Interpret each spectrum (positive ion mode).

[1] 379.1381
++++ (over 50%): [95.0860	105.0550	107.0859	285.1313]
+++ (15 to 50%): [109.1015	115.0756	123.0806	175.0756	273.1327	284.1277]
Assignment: Low-mass fragments fit 123.0806 C8H11O+, 115.0756 C6H11O2+, 109.1015 C8H13+, 107.0859 C8H11+, 105.0550 C4H9O3+, 95.0860 C7H11+. RT = 11.2 min

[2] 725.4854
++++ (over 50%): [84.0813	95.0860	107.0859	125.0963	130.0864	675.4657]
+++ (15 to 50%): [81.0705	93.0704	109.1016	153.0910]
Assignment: Low-mass fragments fit 130.0864 C6H12NO2+, 125.0963 C8H13O+, 109.1016 C8H13+, 107.0859 C8H11+, 95.0860 C7H11+, 93.0704 C7H9+, 84.0813 C5H10N+, 81.0705 C6H9+. RT = 11.2 min

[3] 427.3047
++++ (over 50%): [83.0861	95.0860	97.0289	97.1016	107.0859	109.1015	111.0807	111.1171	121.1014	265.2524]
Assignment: Best ion formula, uncertain: C24H43O6+. Confidence 0.53. RT = 11.4 min.
Peaks:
  m/z 83.0861 C6H11+
  m/z 95.0860 C7H11+
  m/z 97.0289 C5H5O2+
  m/z 97.1016 C7H13+
  m/z 107.0859 C8H11+
  m/z 109.1015 C8H13+
  m/z 111.0807 C7H11O+
  m/z 111.1171 C8H15+
  m/z 121.1014 C9H13+
  m/z 265.2524 C18H33O+

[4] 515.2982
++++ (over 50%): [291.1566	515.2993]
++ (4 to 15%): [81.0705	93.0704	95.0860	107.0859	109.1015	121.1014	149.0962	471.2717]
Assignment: Low-mass fragments fit 149.0962 C10H13O+, 121.1014 C9H13+, 109.1015 C8H13+, 107.0859 C8H11+, 95.0860 C7H11+, 93.0704 C7H9+. Ranked ion formulas (unconfirmed): C28H44NaO7+ (95% of fragment height). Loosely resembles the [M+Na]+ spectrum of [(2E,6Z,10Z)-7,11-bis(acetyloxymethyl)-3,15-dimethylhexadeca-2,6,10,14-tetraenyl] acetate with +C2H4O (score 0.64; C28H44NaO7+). RT = 11.4 min

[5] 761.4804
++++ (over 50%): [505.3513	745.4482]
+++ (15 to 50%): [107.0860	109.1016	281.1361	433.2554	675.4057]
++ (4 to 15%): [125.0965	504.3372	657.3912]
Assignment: Low-mass fragments fit 125.0965 C8H13O+, 109.1016 C8H13+, 107.0860 C8H11+. RT = 11.4 min

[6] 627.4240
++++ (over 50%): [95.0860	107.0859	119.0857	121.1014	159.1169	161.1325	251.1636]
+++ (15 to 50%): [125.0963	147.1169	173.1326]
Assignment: Low-mass fragments fit 173.1326 C13H17+, 161.1325 C12H17+, 159.1169 C12H15+, 147.1169 C11H15+, 125.0963 C8H13O+, 121.1014 C9H13+, 119.0857 C9H11+, 107.0859 C8H11+, 95.0860 C7H11+. RT = 11.4 min

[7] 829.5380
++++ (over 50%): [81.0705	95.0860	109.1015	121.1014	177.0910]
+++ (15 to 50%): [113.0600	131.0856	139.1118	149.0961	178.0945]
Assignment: Low-mass fragments fit 149.0961 C10H13O+, 139.1118 C9H15O+, 131.0856 C10H11+, 121.1014 C9H13+, 113.0600 C6H9O2+, 109.1015 C8H13+, 95.0860 C7H11+. RT = 11.4 min

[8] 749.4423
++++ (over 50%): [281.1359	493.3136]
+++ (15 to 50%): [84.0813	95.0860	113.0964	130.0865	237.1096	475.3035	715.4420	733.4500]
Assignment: Low-mass fragments fit 130.0865 C6H12NO2+, 113.0964 C7H13O+, 95.0860 C7H11+, 84.0813 C5H10N+. RT = 11.5 min

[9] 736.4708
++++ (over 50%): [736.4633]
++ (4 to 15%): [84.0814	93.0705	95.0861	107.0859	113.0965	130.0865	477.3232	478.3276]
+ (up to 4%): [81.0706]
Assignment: Low-mass fragments fit 130.0865 C6H12NO2+, 113.0965 C7H13O+, 107.0859 C8H11+, 95.0861 C7H11+, 93.0705 C7H9+, 84.0814 C5H10N+. RT = 11.5 min

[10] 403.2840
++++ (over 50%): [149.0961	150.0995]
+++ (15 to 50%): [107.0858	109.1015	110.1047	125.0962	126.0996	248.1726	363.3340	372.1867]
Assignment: Best ion formula, uncertain: C25H39O4+. Confidence 0.79. RT = 11.5 min.
Peaks:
  m/z 107.0858 C8H11+
  m/z 109.1015 C8H13+
  m/z 125.0962 C8H13O+
  m/z 149.0961 C10H13O+

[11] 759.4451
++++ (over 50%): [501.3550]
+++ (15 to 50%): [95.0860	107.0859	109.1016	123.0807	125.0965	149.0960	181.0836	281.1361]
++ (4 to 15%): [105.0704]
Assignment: Low-mass fragments fit 149.0960 C10H13O+, 125.0965 C8H13O+, 123.0807 C8H11O+, 109.1016 C8H13+, 107.0859 C8H11+, 105.0704 C8H9+, 95.0860 C7H11+. RT = 11.5 min

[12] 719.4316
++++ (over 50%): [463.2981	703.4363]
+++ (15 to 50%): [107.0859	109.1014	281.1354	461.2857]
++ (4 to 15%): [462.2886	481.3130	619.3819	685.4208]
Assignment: Low-mass fragments fit 109.1014 C8H13+, 107.0859 C8H11+. RT = 11.6 min

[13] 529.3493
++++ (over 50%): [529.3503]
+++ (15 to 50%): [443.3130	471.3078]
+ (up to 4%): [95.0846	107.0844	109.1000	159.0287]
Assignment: Best ion formula, uncertain: C30H50NaO6+. Confidence 0.58. RT = 11.7 min.
Peaks:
  m/z 159.0287 C6H7O5+
  m/z 443.3130 C26H44NaO4+ loss of C4H6O2
  m/z 471.3078 C27H44NaO5+ loss of C3H6O
  m/z 529.3503 precursor

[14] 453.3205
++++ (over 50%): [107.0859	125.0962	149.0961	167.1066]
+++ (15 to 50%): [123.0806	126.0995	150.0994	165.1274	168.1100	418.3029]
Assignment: Ion C26H45O6+, likely [M+H]+ of C26H44O6; structure open. Confidence 0.81. RT = 11.7 min.
Peaks:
  m/z 107.0859 C8H11+
  m/z 123.0806 C8H11O+
  m/z 125.0962 C8H13O+
  m/z 149.0961 C10H13O+
  m/z 165.1274 C11H17O+
  m/z 167.1066 C10H15O2+

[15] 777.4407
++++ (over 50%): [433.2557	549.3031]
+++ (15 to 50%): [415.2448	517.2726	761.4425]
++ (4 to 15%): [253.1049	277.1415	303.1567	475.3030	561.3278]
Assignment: No confident match or formula. RT = 11.7 min

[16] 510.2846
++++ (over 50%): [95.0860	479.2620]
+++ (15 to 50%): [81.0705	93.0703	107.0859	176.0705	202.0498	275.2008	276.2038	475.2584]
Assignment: Low-mass fragments fit 107.0859 C8H11+, 95.0860 C7H11+, 93.0703 C7H9+, 81.0705 C6H9+. RT = 11.7 min

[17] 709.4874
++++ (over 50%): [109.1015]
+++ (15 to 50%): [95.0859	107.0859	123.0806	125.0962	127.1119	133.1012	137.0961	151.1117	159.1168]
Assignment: Best ion formula, uncertain: C40H69O10+. Confidence 0.58. RT = 11.8 min.
Peaks:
  m/z 95.0859 C7H11+
  m/z 107.0859 C8H11+
  m/z 109.1015 C8H13+
  m/z 123.0806 C8H11O+
  m/z 125.0962 C8H13O+
  m/z 127.1119 C8H15O+
  m/z 133.1012 C10H13+
  m/z 137.0961 C9H13O+
  m/z 151.1117 C10H15O+
  m/z 159.1168 C12H15+

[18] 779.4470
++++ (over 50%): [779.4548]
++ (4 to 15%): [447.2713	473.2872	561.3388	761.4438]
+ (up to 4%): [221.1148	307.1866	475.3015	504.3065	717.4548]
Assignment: No annotation. RT = 11.8 min

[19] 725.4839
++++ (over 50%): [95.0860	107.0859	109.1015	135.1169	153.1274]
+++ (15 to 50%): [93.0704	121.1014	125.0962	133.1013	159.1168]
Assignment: Low-mass fragments fit 159.1168 C12H15+, 153.1274 C10H17O+, 135.1169 C10H15+, 133.1013 C10H13+, 125.0962 C8H13O+, 121.1014 C9H13+, 109.1015 C8H13+, 107.0859 C8H11+, 95.0860 C7H11+, 93.0704 C7H9+. RT = 11.8 min

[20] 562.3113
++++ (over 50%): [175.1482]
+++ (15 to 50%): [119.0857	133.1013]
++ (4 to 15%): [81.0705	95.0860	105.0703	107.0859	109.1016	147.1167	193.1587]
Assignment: Low-mass fragments fit 147.1167 C11H15+, 133.1013 C10H13+, 119.0857 C9H11+, 109.1016 C8H13+, 107.0859 C8H11+, 105.0703 C8H9+. RT = 11.8 min

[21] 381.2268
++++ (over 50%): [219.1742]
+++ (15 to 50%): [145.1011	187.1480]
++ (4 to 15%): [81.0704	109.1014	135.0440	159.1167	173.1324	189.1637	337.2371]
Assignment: Best ion formula, uncertain: C21H33O6+. Confidence 0.65. RT = 12.0 min.
Peaks:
  m/z 81.0704 C6H9+
  m/z 109.1014 C8H13+
  m/z 135.0440 C8H7O2+
  m/z 145.1011 C11H13+
  m/z 159.1167 C12H15+
  m/z 173.1324 C13H17+
  m/z 187.1480 C14H19+
  m/z 189.1637 C14H21+
  m/z 219.1742 C15H23O+
  m/z 337.2371 C20H33O4+ loss of CO2

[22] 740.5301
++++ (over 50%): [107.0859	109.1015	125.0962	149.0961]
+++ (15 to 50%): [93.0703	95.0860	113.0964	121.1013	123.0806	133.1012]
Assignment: Tentatively Nigericin, (28S)-, COC1CC(CC2CCC(C)C(C(C)C(C)=O)O2)OC2(OC(C)(C3CCC(C)(C4OC(C5OC(O)(CO)C(C)CC5C)CC4C)O3)CC2C)C1C or a related isomer (C41H70O10, [M+NH4]+). Confidence 0.51. RT = 12.0 min.
Peaks:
  m/z 93.0703 C7H9+
  m/z 95.0860 C7H11+
  m/z 107.0859 C8H11+
  m/z 109.1015 C8H13+
  m/z 113.0964 C7H13O+
  m/z 121.1013 C9H13+
  m/z 123.0806 C8H11O+
  m/z 125.0962 C8H13O+
  m/z 133.1012 C10H13+
  m/z 149.0961 C10H13O+

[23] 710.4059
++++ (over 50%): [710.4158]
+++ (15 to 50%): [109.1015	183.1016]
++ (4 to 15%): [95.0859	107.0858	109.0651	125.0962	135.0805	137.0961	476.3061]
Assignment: Low-mass fragments fit 137.0961 C9H13O+, 135.0805 C9H11O+, 125.0962 C8H13O+, 109.1015 C8H13+, 109.0651 C7H9O+, 107.0858 C8H11+, 95.0859 C7H11+. Ranked ion formulas (unconfirmed): C44H56NO7+ (90% of fragment height). RT = 12.1 min

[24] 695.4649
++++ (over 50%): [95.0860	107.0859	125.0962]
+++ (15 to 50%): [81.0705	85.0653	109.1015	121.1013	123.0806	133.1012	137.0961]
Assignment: Ranked ion formulas (unconfirmed): C39H68O8P+ (100% of fragment height); C46H63O5+ (100% of fragment height). If right, neutral C39H67O8P, [M+H]+. If C39H68O8P+: fragment formulas: 137.0961 C9H13O+, 133.1012 C10H13+, 125.0962 C8H13O+, 123.0806 C8H11O+, 121.1013 C9H13+, 109.1015 C8H13+, 107.0859 C8H11+, 95.0860 C7H11+, 85.0653 C5H9O+, 81.0705 C6H9+. RT = 12.1 min

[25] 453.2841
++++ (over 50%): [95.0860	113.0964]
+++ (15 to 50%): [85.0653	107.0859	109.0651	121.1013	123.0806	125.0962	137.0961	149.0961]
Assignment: Best ion formula, uncertain: C25H41O7+. Confidence 0.60. RT = 12.3 min.
Peaks:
  m/z 85.0653 C5H9O+
  m/z 95.0860 C7H11+
  m/z 107.0859 C8H11+
  m/z 109.0651 C7H9O+
  m/z 113.0964 C7H13O+
  m/z 121.1013 C9H13+
  m/z 123.0806 C8H11O+
  m/z 125.0962 C8H13O+
  m/z 137.0961 C9H13O+
  m/z 149.0961 C10H13O+

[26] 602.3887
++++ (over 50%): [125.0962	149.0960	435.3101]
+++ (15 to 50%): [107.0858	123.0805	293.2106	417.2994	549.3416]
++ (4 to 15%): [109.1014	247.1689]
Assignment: Low-mass fragments fit 149.0960 C10H13O+, 125.0962 C8H13O+, 123.0805 C8H11O+, 109.1014 C8H13+, 107.0858 C8H11+. Ranked ion formulas (unconfirmed): C31H56NO10+ (90% of fragment height). RT = 12.3 min

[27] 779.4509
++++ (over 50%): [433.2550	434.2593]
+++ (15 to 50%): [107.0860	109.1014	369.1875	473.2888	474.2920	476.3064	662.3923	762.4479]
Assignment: Low-mass fragments fit 109.1014 C8H13+, 107.0860 C8H11+. RT = 12.4 min

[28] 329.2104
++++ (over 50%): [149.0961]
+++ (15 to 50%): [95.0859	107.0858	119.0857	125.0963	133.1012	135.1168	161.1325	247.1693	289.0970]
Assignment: Best ion formula, uncertain: C21H29O3+. Confidence 0.80. RT = 12.4 min.
Peaks:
  m/z 95.0859 C7H11+
  m/z 107.0858 C8H11+
  m/z 119.0857 C9H11+
  m/z 125.0963 C8H13O+
  m/z 133.1012 C10H13+
  m/z 135.1168 C10H15+
  m/z 149.0961 C10H13O+
  m/z 161.1325 C12H17+
  m/z 247.1693 C16H23O2+ loss of C5H6O

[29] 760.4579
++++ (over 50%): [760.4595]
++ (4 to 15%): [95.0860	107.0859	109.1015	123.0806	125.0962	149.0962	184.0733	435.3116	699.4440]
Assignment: Low-mass fragments fit 149.0962 C10H13O+, 125.0962 C8H13O+, 123.0806 C8H11O+, 109.1015 C8H13+, 107.0859 C8H11+, 95.0860 C7H11+. RT = 12.5 min

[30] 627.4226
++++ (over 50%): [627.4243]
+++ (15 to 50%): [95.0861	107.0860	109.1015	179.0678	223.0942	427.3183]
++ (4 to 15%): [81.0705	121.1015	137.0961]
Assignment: Low-mass fragments fit 137.0961 C9H13O+, 121.1015 C9H13+, 109.1015 C8H13+, 107.0860 C8H11+, 95.0861 C7H11+, 81.0705 C6H9+. Ranked ion formulas (unconfirmed): C36H60NaO7+ (100% of fragment height). RT = 12.5 min

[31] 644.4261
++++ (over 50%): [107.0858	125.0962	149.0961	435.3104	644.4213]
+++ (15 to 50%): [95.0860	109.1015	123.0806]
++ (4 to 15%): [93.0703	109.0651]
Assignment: Low-mass fragments fit 149.0961 C10H13O+, 125.0962 C8H13O+, 123.0806 C8H11O+, 109.1015 C8H13+, 109.0651 C7H9O+, 107.0858 C8H11+, 95.0860 C7H11+, 93.0703 C7H9+. Ranked ion formulas (unconfirmed): C32H64NNaO8P+ (93% of fragment height). RT = 12.6 min

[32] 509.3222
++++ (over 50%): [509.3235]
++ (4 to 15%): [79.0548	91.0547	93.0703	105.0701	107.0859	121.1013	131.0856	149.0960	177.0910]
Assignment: Low-mass fragments fit 149.0960 C10H13O+, 131.0856 C10H11+, 121.1013 C9H13+, 107.0859 C8H11+, 105.0701 C8H9+, 93.0703 C7H9+, 91.0547 C7H7+, 79.0548 C6H7+. Ranked ion formulas (unconfirmed): C27H45N2O7+ (87% of fragment height). RT = 12.6 min

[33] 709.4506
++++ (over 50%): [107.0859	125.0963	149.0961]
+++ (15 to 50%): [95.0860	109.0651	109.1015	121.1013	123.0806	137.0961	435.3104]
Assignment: Low-mass fragments fit 149.0961 C10H13O+, 137.0961 C9H13O+, 125.0963 C8H13O+, 123.0806 C8H11O+, 121.1013 C9H13+, 109.1015 C8H13+, 109.0651 C7H9O+, 107.0859 C8H11+, 95.0860 C7H11+. Ranked ion formulas (unconfirmed): C39H65O11+ (100% of fragment height). RT = 12.6 min

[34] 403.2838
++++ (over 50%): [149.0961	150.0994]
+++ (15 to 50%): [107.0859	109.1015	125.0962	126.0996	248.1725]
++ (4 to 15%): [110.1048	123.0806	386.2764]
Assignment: Best ion formula, uncertain: C25H39O4+. Confidence 0.79. RT = 12.6 min.
Peaks:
  m/z 107.0859 C8H11+
  m/z 109.1015 C8H13+
  m/z 123.0806 C8H11O+
  m/z 125.0962 C8H13O+
  m/z 149.0961 C10H13O+

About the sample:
Organism or sample type: Streptomyces sp. 11-1-2
Instrument: Q Exactive
Genotype: wild type
Time: 14 days
Medium: yeast extract-malt extract-starch agar
Material: agar culture ethyl acetate extract
Strain: 11-1-2
Dataset: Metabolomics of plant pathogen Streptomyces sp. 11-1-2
